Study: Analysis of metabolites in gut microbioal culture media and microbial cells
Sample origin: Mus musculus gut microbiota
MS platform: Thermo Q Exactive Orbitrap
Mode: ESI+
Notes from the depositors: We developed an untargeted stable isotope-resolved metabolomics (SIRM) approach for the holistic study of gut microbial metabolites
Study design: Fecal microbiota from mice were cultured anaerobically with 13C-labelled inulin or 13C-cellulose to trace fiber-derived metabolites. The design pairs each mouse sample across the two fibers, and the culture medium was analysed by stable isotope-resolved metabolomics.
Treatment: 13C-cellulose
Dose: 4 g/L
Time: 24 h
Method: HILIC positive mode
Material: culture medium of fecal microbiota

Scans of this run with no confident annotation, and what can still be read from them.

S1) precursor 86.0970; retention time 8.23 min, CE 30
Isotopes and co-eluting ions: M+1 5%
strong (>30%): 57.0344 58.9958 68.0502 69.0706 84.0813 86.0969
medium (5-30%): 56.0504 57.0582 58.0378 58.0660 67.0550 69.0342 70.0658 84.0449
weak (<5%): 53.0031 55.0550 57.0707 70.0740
C5H12N+; most likely C5H11N as [M+H]+. No structure assigned.

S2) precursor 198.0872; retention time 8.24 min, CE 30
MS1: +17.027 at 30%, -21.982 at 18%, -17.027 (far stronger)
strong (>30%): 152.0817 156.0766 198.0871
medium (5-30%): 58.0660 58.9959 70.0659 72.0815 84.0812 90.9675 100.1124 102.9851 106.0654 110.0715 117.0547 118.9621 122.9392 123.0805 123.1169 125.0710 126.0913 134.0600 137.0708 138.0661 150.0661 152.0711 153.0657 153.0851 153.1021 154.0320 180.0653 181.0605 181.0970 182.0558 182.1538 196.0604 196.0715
Tentatively N-Acetylhistidine, CC(=O)NC(Cc1cnc[nH]1)C(=O)O (C8H11N3O3, [M+H]+). Likely class: Carboxylic acids and derivatives.
Possible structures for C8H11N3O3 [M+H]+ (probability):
N-Acetylhistidine, CC(=O)NC(Cc1cnc[nH]1)C(=O)O 0.57
none of these 0.43
Peak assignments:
58.0660: C3H8N+
70.0659: C4H8N+
72.0815: C4H10N+
84.0812: C5H10N+
106.0654: C7H8N+ (CH4N2O3 lost)
110.0715: C5H8N3+ (C3H4O3 lost)
117.0547: C5H9O3+ (C3H3N3 lost)
125.0710: C6H9N2O+ (C2H3NO2 lost)
126.0913: C7H12NO+ (CN2O2 lost)
137.0708: C7H9N2O+ (CH3NO2 lost)
138.0661: C6H8N3O+ (C2H4O2 lost)
150.0661: C7H8N3O+ (CH4O2 lost)
152.0817: C7H10N3O+ (CH2O2 lost)
153.0657: C7H9N2O2+ (CH3NO lost)
156.0766: C6H10N3O2+ (C2H2O lost)
181.0605: C8H9N2O3+ (NH3 lost)
182.0558: C7H8N3O3+ (CH4 lost)
198.0871: precursor

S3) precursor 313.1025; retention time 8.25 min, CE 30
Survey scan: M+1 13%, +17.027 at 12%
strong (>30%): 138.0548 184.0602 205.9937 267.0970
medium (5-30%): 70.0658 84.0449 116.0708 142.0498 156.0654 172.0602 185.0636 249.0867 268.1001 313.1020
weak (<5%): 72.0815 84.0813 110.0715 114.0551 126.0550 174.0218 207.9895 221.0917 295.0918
C13H17N2O7+; most likely C13H16N2O7 as [M+H]+. No structure assigned. Likely class: Carboxylic acids and derivatives.
Peak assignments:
70.0658: C4H8N+
72.0815: C4H10N+
84.0449: C4H6NO+
84.0813: C5H10N+
114.0551: C5H8NO2+
116.0708: C5H10NO2+
126.0550: C6H8NO2+
138.0548: C7H8NO2+
142.0498: C6H8NO3+
156.0654: C7H10NO3+
172.0602: C7H10NO4+
184.0602: C8H10NO4+
221.0917: C11H13N2O3+ (C2H4O4 lost)
249.0867: C12H13N2O4+ (CH2O2 + H2O lost)
267.0970: C12H15N2O5+ (CH2O2 lost)
295.0918: C13H15N2O6+ (H2O lost)
313.1020: precursor

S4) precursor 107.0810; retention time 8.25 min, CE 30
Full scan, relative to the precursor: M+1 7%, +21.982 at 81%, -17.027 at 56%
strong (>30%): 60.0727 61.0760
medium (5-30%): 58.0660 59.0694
Tentative composition C3H11N2O2+. This ion alone may not settle the call. Much of the strong signal is not assigned to this ion.

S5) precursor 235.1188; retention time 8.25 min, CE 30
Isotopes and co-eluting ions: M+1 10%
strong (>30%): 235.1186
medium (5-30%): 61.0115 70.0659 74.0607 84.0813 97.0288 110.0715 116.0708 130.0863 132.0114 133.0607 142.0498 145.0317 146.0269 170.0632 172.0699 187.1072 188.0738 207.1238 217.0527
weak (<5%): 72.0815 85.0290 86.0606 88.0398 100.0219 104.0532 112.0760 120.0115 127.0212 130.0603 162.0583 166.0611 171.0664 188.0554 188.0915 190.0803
Tentative composition C11H15N4O2+. The call may need more than this one scan.

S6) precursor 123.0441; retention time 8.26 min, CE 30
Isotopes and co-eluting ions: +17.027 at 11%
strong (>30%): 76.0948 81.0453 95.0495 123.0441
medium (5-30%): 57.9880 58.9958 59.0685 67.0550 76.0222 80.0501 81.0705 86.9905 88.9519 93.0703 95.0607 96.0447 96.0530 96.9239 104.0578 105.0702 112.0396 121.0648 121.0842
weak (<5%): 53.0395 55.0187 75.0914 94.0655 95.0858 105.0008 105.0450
Tentative composition C7H7O2+. May be an in-source fragment.

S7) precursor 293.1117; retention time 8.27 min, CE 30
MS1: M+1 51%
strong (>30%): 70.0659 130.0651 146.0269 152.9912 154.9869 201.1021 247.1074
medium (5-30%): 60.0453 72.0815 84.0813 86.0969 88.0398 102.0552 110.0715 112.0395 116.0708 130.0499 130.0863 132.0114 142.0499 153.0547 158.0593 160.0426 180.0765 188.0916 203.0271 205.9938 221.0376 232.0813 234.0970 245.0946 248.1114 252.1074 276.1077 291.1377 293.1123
Mass differences fit CH2O2 to 247.1074. Small ions: 153.0547 C8H9O3+, 142.0499 C6H8NO3+, 130.0863 C6H12NO2+, 130.0651 C9H8N+, 130.0499 C5H8NO3+, 116.0708 C5H10NO2+, 112.0395 C5H6NO2+, 110.0715 C5H8N3+, 102.0552 C4H8NO2+, 88.0398 C3H6NO2+, 86.0969 C5H12N+, 84.0813 C5H10N+, 72.0815 C4H10N+, 70.0659 C4H8N+. Often a marker: 130.0651 (indole methylene), 110.0715 (histidine immonium), 84.0813 (lysine or pipecolate immonium); isomers are possible. No confident formula. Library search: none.

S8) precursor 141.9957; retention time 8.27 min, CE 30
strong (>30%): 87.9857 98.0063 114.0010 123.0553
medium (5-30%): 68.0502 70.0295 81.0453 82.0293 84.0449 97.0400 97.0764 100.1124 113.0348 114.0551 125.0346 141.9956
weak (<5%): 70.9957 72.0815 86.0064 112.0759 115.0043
Tentative composition C5H4NO2S+.
Peak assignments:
70.0295: C3H4NO+ (C2OS lost)
70.9957: C3H3S+ (C2HNO2 lost)
82.0293: C4H4NO+ (COS lost)
86.0064: C3H4NS+ (C2O2 lost)
87.9857: C2H2NOS+ (C3H2O lost)
98.0063: C4H4NS+ (CO2 lost)
114.0010: C4H4NOS+ (CO lost)
141.9956: precursor

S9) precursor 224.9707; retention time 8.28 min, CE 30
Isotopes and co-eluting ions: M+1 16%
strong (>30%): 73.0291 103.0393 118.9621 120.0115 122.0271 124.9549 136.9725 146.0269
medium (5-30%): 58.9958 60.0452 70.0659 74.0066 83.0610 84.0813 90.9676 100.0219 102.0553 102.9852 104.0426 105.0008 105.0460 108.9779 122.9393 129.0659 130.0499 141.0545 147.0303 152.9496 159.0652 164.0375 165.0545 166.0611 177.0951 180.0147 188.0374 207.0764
Small ions: 73.0291 C3H5O2+. No confident formula. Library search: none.

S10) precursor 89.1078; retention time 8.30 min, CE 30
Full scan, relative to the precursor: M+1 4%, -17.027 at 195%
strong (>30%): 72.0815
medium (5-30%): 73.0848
C4H13N2+; most likely C4H12N2 as [M+H]+. No structure assigned. Likely class: Organonitrogen compounds.
Possible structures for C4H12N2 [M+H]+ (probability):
Putrescine, NCCCCN 0.11
1,1-Dimethylethylenediamine, CN(C)CCN 0.05
N-Ethylethylenediamine, CCNCCN 0.03
none of these 0.81
Peak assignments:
72.0815: C4H10N+ (NH3 lost)

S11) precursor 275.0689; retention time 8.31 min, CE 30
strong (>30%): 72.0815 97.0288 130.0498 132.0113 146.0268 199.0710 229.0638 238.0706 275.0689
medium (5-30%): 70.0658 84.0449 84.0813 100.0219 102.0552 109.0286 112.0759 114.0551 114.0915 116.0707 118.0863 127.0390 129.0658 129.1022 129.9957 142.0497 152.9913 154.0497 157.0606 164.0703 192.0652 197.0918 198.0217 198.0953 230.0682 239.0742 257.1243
Mass differences fit CH2O2 to 229.0638, C5H7NO3 to 146.0268. Small ions: 157.0606 C6H9N2O3+, 142.0497 C6H8NO3+, 130.0498 C5H8NO3+, 129.1022 C6H13N2O+, 129.0658 C5H9N2O2+, 127.0390 C6H7O3+, 118.0863 C5H12NO2+, 116.0707 C5H10NO2+, 114.0915 C6H12NO+, 114.0551 C5H8NO2+, 112.0759 C6H10NO+, 109.0286 C6H5O2+, 102.0552 C4H8NO2+, 97.0288 C5H5O2+, 84.0813 C5H10N+, 84.0449 C4H6NO+, 72.0815 C4H10N+, 70.0658 C4H8N+. Often a marker: 84.0449 (glutamate or glutamine fragment), 70.0658 (proline immonium); isomers are possible. No confident formula. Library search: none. The spectrum may be mixed.

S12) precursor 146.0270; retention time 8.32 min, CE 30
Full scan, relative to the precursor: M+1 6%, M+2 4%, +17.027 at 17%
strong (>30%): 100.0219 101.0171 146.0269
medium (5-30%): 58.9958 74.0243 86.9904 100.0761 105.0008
C5H8NO2S+; most likely C5H7NO2S as [M+H]+. No structure assigned. Likely class: Carboxylic acids and derivatives.
Possible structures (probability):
2-methyl-4,5-dihydro-1,3-thiazole-4-carboxylic acid, CC1=NC(C(=O)O)CS1 as [M+H]+ 0.15
N-acetyl-l-cysteine, CC(=O)NC(CS)C(=O)O as [M+H-H2O]+ 0.07
2-(ethynylamino)-3-sulfanylpropanoic acid, C#CNC(CS)C(=O)O as [M+H]+ 0.04
3,4-dihydro-2H-1,4-thiazine-3-carboxylic acid, O=C(O)C1CSC=CN1 as [M+H]+ (in silico) 0.03
none of these 0.71
Peak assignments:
58.9958: C2H3S+ (C3H5NO2 lost)
74.0243: C2H4NO2+ (C3H4S lost)
86.9904: C3H3OS+ (C2H5NO lost)
100.0219: C4H6NS+ (CH2O2 lost)
105.0008: C3H5O2S+ (C2H3N lost)
146.0269: precursor

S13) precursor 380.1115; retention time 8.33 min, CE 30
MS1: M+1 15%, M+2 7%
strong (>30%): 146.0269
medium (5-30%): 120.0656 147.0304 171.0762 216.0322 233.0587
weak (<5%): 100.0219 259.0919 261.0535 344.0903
C13H22N3O8S+; most likely C13H21N3O8S as [M+H]+. No structure assigned.
Peak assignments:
100.0219: C4H6NS+
120.0656: C4H10NO3+
146.0269: C5H8NO2S+
171.0762: C7H11N2O3+
216.0322: C8H10NO4S+
233.0587: C8H13N2O4S+
259.0919: C10H15N2O6+
261.0535: C9H13N2O5S+
344.0903: C13H18N3O6S+ (2 H2O lost)

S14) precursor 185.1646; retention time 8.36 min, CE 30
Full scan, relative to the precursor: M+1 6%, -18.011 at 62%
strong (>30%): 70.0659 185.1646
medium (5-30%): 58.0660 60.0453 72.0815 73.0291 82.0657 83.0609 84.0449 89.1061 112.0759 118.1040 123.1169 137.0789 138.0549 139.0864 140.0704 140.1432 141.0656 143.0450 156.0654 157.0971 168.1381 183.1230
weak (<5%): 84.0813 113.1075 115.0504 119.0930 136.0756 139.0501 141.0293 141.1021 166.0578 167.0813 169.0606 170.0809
Tentative composition C10H21N2O+.
Peak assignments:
58.0660: C3H8N+
60.0453: C2H6NO+
70.0659: C4H8N+
72.0815: C4H10N+
82.0657: C5H8N+
83.0609: C4H7N2+
84.0449: C4H6NO+
84.0813: C5H10N+
112.0759: C6H10NO+ (C4H11N lost)
113.1075: C6H13N2+ (C4H8O lost)
123.1169: C9H15+ (CH6N2O lost)
140.1432: C9H18N+ (CH3NO lost)
141.1021: C7H13N2O+ (C3H8 lost)
168.1381: C10H18NO+ (NH3 lost)
185.1646: precursor

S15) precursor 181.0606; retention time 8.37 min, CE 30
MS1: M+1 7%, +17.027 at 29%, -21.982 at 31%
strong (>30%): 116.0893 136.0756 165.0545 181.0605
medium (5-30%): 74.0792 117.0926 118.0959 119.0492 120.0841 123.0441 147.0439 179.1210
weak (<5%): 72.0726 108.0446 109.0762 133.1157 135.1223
Ion formula C8H9N2O3+; adduct and structure open. This ion alone may not settle the call. Much of the strong signal is not assigned to this ion.

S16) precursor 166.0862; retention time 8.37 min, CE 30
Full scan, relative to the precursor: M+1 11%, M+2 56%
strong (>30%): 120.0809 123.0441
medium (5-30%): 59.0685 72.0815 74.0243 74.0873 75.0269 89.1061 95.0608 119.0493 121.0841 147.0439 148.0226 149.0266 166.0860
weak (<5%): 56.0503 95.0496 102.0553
C9H12NO2+; most likely C9H11NO2 as [M+H]+. No structure assigned.
Possible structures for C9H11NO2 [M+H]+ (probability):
Phenylalanine, NC(Cc1ccccc1)C(=O)O 0.10
none of these 0.90
Peak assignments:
56.0503: C3H6N+
74.0243: C2H4NO2+ (C7H8 lost)
95.0496: C6H7O+ (C3H5NO lost)
102.0553: C4H8NO2+ (C5H4 lost)
119.0493: C8H7O+ (CH5NO lost)
120.0809: C8H10N+ (CH2O2 lost)
123.0441: C7H7O2+ (C2H5N lost)
166.0860: precursor
